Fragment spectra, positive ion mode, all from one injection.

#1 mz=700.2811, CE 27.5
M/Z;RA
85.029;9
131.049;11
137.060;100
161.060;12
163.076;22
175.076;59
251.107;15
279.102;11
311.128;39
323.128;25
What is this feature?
Tentatively COc1cc(C2Oc3c(OC)cc(C=CCOC4OC(CO)C(O)C(O)C4O)cc3C2CO)ccc1OC1OC(CO)C(O)C(O)C1O or a related isomer (C32H42O16, [M+NH4]+). Likely class: 2-arylbenzofuran flavonoids. Confidence 0.52.
Peak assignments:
m/z 85.029 C4H5O2+
m/z 131.049 C9H7O+
m/z 137.060 C8H9O2+
m/z 161.060 C10H9O2+
m/z 163.076 C10H11O2+
m/z 175.076 C11H11O2+
m/z 251.107 C17H15O2+
m/z 279.102 C18H15O3+
m/z 311.128 C19H19O4+
m/z 323.128 C20H19O4+

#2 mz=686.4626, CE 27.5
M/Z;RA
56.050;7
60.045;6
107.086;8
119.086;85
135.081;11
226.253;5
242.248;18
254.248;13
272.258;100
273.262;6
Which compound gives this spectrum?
Ion formula probably C40H64NO8+. Confidence 0.57.
Peak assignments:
m/z 56.050 C3H6N+
m/z 60.045 C2H6NO+
m/z 107.086 C8H11+
m/z 119.086 C9H11+
m/z 135.081 C9H11O+
m/z 226.253 C15H32N+
m/z 242.248 C15H32NO+
m/z 254.248 C16H32NO+
m/z 272.258 C16H34NO2+

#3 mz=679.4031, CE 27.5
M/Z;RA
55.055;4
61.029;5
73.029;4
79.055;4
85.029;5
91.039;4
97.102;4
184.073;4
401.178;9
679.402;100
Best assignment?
Fragments with one fitting formula: 97.102 C7H13+, 91.039 C3H7O3+, 85.029 C4H5O2+.

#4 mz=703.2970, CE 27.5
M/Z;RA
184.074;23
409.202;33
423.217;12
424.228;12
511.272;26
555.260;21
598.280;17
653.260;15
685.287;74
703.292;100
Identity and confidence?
Losses from the precursor: H2O to 685.287. Formula candidates: C37H43N4O10+, score 0.27.

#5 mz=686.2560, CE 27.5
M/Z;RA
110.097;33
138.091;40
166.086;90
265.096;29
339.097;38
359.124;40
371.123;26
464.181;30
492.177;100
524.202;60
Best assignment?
Losses from the precursor: C6H10O5 to 524.202. Fragments with one fitting formula: 138.091 C8H12NO+, 110.097 C7H12N+.

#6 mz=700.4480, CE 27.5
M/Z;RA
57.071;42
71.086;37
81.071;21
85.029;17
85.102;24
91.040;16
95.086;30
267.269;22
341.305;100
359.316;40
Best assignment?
Ion formula probably C33H66NO14+.
Peak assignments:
m/z 57.071 C4H9+
m/z 71.086 C5H11+
m/z 81.071 C6H9+
m/z 85.029 C4H5O2+
m/z 85.102 C6H13+
m/z 91.040 C3H7O3+
m/z 95.086 C7H11+
m/z 267.269 C18H35O+
m/z 341.305 C21H41O3+
m/z 359.316 C21H43O4+

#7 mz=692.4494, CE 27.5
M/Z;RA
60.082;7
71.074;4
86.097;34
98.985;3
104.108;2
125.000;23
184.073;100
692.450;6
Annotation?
Ion formula probably C35H67NO10P+.
Peak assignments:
m/z 60.082 C3H10N+
m/z 86.097 C5H12N+
m/z 125.000 C2H6O4P+
m/z 184.073 C5H15NO4P+
m/z 692.450 C35H67NO10P+ precursor

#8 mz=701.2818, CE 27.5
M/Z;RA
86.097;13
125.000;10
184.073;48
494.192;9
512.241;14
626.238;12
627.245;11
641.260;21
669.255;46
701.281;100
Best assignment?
Losses from the precursor: CH4O to 669.255. Formula candidates: C35H40F3N4O8+, score 0.81; C37H41N4O10+, score 0.09. The first would be C35H39F3N4O8 as [M+H]+. Under C35H40F3N4O8+: peaks explained: 669.255 C34H36F3N4O7+, 641.260 C33H36F3N4O6+, 626.238 C34H35F3NO7+, 184.073 C4H11FN3O4+, 86.097 C5H12N+.

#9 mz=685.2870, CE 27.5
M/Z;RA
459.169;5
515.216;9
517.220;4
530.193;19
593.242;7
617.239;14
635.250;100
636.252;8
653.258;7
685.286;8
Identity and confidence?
Likely formula C37H40N4O9 ([M+H]+, ion C37H41N4O9+). Confidence 0.72.
Peak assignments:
m/z 517.220 C26H33N2O9+
m/z 530.193 C29H28N3O7+
m/z 617.239 C36H33N4O6+
m/z 635.250 C36H35N4O7+
m/z 685.286 C37H41N4O9+ precursor

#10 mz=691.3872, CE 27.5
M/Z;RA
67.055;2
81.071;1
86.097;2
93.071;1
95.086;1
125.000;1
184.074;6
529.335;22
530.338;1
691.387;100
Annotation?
Ion formula probably C32H60NaO14+.
Peak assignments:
m/z 67.055 C5H7+
m/z 81.071 C6H9+
m/z 93.071 C7H9+
m/z 95.086 C7H11+
m/z 184.074 C9H12O4+•
m/z 529.335 C26H50NaO9+
m/z 691.387 C32H60NaO14+ precursor

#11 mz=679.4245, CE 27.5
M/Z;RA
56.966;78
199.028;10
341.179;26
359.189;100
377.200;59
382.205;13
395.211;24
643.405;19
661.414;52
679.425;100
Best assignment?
Losses from the precursor: H2O to 661.414, 2 H2O to 643.405.

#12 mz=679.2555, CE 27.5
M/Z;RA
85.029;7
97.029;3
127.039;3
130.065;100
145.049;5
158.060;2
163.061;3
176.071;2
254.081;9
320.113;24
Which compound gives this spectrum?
Likely formula C28H39NO17 ([M+NH4]+, ion C28H43N2O17+). Likely class: Nucleoside and nucleotide analogues. Confidence 0.79.
Peak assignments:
m/z 85.029 C4H5O2+
m/z 130.065 C9H8N+
m/z 145.049 C6H9O4+
m/z 254.081 C15H12NO3+
m/z 320.113 C16H18NO6+
Ranked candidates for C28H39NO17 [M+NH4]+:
O=C(Cc1cn(C2OC(CO)C(O)C(O)C2OC2OC(CO)C(O)C(O)C2O)c2ccccc12)OC1OC(CO)C(O)C(O)C1O (in silico) 6%
O=C(O)Cc1cn(C2OC(COC3OC(CO)C(O)C(O)C3O)C(O)C(O)C2OC2OC(CO)C(O)C(O)C2O)c2ccccc12 (in silico) 5%
O=C(O)Cc1cn(C2OC(CO)C(O)C(O)C2OC2OC(CO)C(OC3OC(CO)C(O)C(O)C3O)C(O)C2O)c2ccccc12 (in silico) 3%
not listed 86%

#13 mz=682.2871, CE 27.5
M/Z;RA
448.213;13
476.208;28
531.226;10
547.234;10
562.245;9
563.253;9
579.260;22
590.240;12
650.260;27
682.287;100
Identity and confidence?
Ion formula probably C37H40N5O8+. Confidence 0.51.
Peak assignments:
m/z 579.260 C34H35N4O5+
m/z 590.240 C34H32N5O5+
m/z 650.260 C36H36N5O7+
m/z 682.287 C37H40N5O8+ precursor

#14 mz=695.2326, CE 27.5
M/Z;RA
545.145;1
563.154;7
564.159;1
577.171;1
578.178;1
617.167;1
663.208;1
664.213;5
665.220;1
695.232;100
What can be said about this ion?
Losses from the precursor: CH4O to 663.208. Formula candidates: C35H36N4NaO10+, score 0.09.

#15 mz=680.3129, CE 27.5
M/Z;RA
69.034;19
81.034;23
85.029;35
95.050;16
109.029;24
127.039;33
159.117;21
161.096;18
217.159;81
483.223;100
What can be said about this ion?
Ion formula probably C30H50NO16+. Confidence 0.82.
Peak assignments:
m/z 69.034 C4H5O+
m/z 81.034 C5H5O+
m/z 85.029 C4H5O2+
m/z 95.050 C6H7O+
m/z 109.029 C6H5O2+
m/z 127.039 C6H7O3+
m/z 159.117 C12H15+
m/z 161.096 C11H13O+
m/z 217.159 C15H21O+
m/z 483.223 C24H35O10+

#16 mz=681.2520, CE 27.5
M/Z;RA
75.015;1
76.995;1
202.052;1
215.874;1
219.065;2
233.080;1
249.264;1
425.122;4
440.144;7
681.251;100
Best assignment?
Ion formula probably C34H42NaO13+. Likely class: Furanoid lignans. Confidence 0.74.
Peak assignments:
m/z 219.065 C12H11O4+
m/z 233.080 C11H14NaO4+
m/z 440.144 C22H25NaO8+•
m/z 681.251 C34H42NaO13+ precursor
Ranked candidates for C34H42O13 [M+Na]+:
COc1cc(C(OC)C(CO)Oc2c(OC)cc(C3OCC4C(c5cc(OC)c(O)c(OC)c5)OCC34)cc2OC)cc(OC)c1O 13%
COc1cc(C2OCC3C(c4cc(OC)c(OC(CO)C(O)c5cc(OC)c(OC)c(OC)c5)c(OC)c4)OCC23)cc(OC)c1O (in silico) 8%
COc1cc(C2OCC3C(c4cc(OC)c(OC(CO)C(O)c5ccc(OC)c(OC)c5OC)c(OC)c4)OCC23)cc(OC)c1O (in silico) 5%
COc1ccc(C(O)C(CO)Oc2c(OC)cc(C3OCC4C(c5cc(OC)c(OC)c(OC)c5)OCC34)cc2OC)c(OC)c1O (in silico) 3%
not listed 71%

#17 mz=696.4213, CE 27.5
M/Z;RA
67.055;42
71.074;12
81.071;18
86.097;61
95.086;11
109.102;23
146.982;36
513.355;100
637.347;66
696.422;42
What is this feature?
Ion formula probably C35H64NNaO9P+.
Peak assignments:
m/z 67.055 C5H7+
m/z 81.071 C6H9+
m/z 86.097 C5H12N+
m/z 95.086 C7H11+
m/z 109.102 C8H13+
m/z 146.982 C2H5NaO4P+
m/z 637.347 C32H55NaO9P+
m/z 696.422 C35H64NNaO9P+ precursor

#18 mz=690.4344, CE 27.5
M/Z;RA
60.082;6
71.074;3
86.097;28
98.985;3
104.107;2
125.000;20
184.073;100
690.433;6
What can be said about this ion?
Formula candidates: C35H65NO10P+, score 0.79; C37H65KNO8+, score 0.08. The first would be C35H64NO10P as [M+H]+. Under C35H65NO10P+: assigned ions: 184.073 C5H15NO4P+, 125.000 C2H6O4P+, 86.097 C5H12N+, 60.082 C3H10N+.

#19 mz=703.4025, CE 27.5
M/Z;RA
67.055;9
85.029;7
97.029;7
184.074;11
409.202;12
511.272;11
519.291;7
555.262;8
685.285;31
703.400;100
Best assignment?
Fragments with one fitting formula: 97.029 C5H5O2+, 85.029 C4H5O2+.

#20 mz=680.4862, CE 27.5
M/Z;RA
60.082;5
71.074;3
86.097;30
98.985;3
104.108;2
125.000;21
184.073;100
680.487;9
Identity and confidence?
Ion formula probably C35H71NO9P+. Likely class: Glycerophospholipids. Confidence 0.68.
Peak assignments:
m/z 60.082 C3H10N+
m/z 86.097 C5H12N+
m/z 125.000 C2H6O4P+
m/z 184.073 C5H15NO4P+
m/z 680.487 C35H71NO9P+ precursor

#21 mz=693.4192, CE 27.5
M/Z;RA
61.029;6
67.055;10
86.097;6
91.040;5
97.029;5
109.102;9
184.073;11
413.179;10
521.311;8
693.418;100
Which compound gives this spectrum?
Fragments with one fitting formula: 109.102 C8H13+, 97.029 C5H5O2+, 91.040 C3H7O3+.

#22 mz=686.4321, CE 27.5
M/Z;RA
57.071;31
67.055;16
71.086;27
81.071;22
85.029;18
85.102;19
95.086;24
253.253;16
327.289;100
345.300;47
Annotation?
Ion formula probably C32H64NO14+.
Peak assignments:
m/z 57.071 C4H9+
m/z 67.055 C5H7+
m/z 71.086 C5H11+
m/z 81.071 C6H9+
m/z 85.029 C4H5O2+
m/z 85.102 C6H13+
m/z 95.086 C7H11+
m/z 253.253 C17H33O+
m/z 327.289 C20H39O3+
m/z 345.300 C20H41O4+

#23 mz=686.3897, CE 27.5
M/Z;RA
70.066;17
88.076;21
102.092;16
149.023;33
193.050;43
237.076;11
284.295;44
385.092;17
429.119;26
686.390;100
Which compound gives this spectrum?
Formula candidates: C38H56NO10+, score 0.78. The first would be C38H55NO10 as [M+H]+. Under C38H56NO10+: main product ions: 429.119 C22H21O9+, 385.092 C20H17O8+, 284.295 C18H38NO+, 237.076 C12H13O5+, 193.050 C10H9O4+, 149.023 C8H5O3+, 102.092 C5H12NO+, 88.076 C4H10NO+, 70.066 C4H8N+.

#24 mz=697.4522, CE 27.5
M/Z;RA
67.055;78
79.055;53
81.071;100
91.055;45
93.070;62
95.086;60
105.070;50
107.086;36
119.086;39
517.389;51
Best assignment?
Ion formula probably C38H65O11+. Confidence 0.76.
Peak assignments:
m/z 67.055 C5H7+
m/z 79.055 C6H7+
m/z 81.071 C6H9+
m/z 91.055 C7H7+
m/z 93.070 C7H9+
m/z 95.086 C7H11+
m/z 105.070 C8H9+
m/z 107.086 C8H11+
m/z 119.086 C9H11+
m/z 517.389 C32H53O5+

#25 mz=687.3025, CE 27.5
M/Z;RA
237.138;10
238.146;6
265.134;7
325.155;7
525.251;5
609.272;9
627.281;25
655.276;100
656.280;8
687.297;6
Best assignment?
Likely formula C37H42N4O9 ([M+H]+, ion C37H43N4O9+). Confidence 0.82.
Peak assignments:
m/z 237.138 C16H17N2+
m/z 265.134 C17H17N2O+
m/z 325.155 C19H21N2O3+
m/z 525.251 C31H33N4O4+
m/z 609.272 C35H37N4O6+
m/z 627.281 C35H39N4O7+
m/z 655.276 C36H39N4O8+
m/z 687.297 C37H43N4O9+ precursor

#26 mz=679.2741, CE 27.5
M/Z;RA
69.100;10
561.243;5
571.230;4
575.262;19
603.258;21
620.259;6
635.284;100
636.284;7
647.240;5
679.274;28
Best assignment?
Ion formula probably C36H40N4NaO8+. Confidence 0.50.
Peak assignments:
m/z 603.258 C34H36N4NaO5+
m/z 635.284 C35H40N4NaO6+
m/z 679.274 C36H40N4NaO8+ precursor
Ranked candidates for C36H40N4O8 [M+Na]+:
Cc1c2[nH]c(c1CCC(=O)O)C=c1[nH]c(c(CCC(=O)O)c1C)=Cc1[nH]c(c(CCC(=O)O)c1C)C=c1[nH]c(c(CCC(=O)O)c1C)=C2 8%
CCc1c(C)c2cc3[nH]c(cc4nc(c(CC(=O)OC)c5nc(cc1[nH]2)C(C)=C5C(=O)OC)C(CCC(=O)OC)C4C)c(C)c3C(=O)O 4%
not listed 88%

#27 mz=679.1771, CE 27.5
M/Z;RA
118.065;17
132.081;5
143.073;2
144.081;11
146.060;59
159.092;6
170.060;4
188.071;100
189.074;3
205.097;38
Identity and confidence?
Fragments with one fitting formula: 159.092 C10H11N2+, 144.081 C10H10N+, 118.065 C8H8N+. Formula candidates: C33H31N2O14+, score 0.29.

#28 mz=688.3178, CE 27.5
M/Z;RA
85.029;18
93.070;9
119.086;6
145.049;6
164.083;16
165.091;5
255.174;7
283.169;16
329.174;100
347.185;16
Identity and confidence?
Likely formula C32H46O15 ([M+NH4]+, ion C32H50NO15+). Likely class: Prenol lipids. Confidence 0.89.
Peak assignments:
m/z 85.029 C4H5O2+
m/z 93.070 C7H9+
m/z 119.086 C9H11+
m/z 145.049 C6H9O4+
m/z 164.083 C10H12O2+•
m/z 165.091 C10H13O2+
m/z 255.174 C18H23O+
m/z 283.169 C19H23O2+
m/z 329.174 C20H25O4+
m/z 347.185 C20H27O5+
Ranked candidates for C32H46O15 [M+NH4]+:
CC1(C)CCCC2(C)c3c(c(OC4OC(CO)C(O)C(O)C4O)c(CO)c4c3C(OC3OC(CO)C(O)C(O)C3O)OC4=O)CCC12 18%
not listed 82%

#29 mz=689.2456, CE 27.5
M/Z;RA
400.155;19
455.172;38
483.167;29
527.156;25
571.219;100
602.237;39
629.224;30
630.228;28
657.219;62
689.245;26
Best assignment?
Losses from the precursor: CH4O to 657.219, C2H4O2 to 629.224.

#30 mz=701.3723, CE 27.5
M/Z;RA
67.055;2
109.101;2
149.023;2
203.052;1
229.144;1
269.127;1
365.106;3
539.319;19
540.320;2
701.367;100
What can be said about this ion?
Losses from the precursor: C6H10O5 to 539.319. Fragments with one fitting formula: 109.101 C8H13+.

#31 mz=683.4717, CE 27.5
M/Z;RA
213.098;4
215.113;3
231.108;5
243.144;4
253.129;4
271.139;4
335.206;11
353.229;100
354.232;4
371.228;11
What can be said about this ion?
Ion formula probably C36H68NaO10+. Confidence 0.52.
Peak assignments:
m/z 213.098 C7H17O7+
m/z 335.206 C16H31O7+
m/z 353.229 C18H34NaO5+
m/z 371.228 C16H35O9+

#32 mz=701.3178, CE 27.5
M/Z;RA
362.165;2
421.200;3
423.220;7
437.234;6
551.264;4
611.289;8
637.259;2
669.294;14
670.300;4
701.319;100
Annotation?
Ion formula probably C38H45N4O9+. Likely class: Tetrapyrroles and derivatives. Confidence 0.57.
Peak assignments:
m/z 362.165 C25H20N3+
m/z 421.200 C24H27N3O4+•
m/z 423.220 C29H29NO2+•
m/z 551.264 C32H39O8+
m/z 669.294 C37H41N4O8+
m/z 701.319 C38H45N4O9+ precursor
Ranked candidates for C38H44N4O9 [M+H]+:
COC(=O)CCc1c(CC(=O)OC)c2cc3nc(cc4nc(cc5[nH]c(cc1[nH]2)c(CCC(=O)OC)c5CC(=O)OC)C(O)C4(C)C)C(C)=C3C 27%
COC(=O)CCC1=C(CC(=O)OC)c2cc3[nH]c(cc4nc(cc5[nH]c(cc1n2)c(CCC(=O)OC)c5CC(=O)OC)C(C)(C)C4O)c(C)c3C 9%
COC(=O)CCc1c(C)c2cc3nc(cc4nc(cc5[nH]c(cc1[nH]2)c(CCC(=O)OC)c5C)C(C)(CC(=O)OC)C4=O)C(C)(CC(=O)OC)C3 8%
COC(=O)CCC1=C(CC(=O)OC)c2cc3[nH]c(cc4nc(cc5[nH]c(cc1n2)c(CCC(=O)OC)c5CC(=O)OC)C(O)C4(C)C)c(C)c3C 7%
COC(=O)CCc1c(CC(=O)OC)c2cc3nc(cc4nc(cc5[nH]c(cc1[nH]2)c(CCC(=O)OC)c5CC(=O)OC)C(C)(C)C4O)C(C)=C3C 5%
not listed 44%

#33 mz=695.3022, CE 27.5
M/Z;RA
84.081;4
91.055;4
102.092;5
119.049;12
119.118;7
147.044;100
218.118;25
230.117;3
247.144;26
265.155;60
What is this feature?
Fragments with one fitting formula: 119.118 C5H15N2O+. Formula candidates: C33H47N2O14+, score 0.32.

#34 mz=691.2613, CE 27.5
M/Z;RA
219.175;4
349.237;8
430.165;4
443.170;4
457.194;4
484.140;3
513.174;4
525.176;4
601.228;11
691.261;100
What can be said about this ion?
Formula candidates: C35H39N4O11+, score 0.23.

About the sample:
Source given for the study: Sagittaria trifolia
Instrument: Q Exactive
Data set: Reference metabolome of Sagittaria trifolia, several tissues, redundant spectra removed
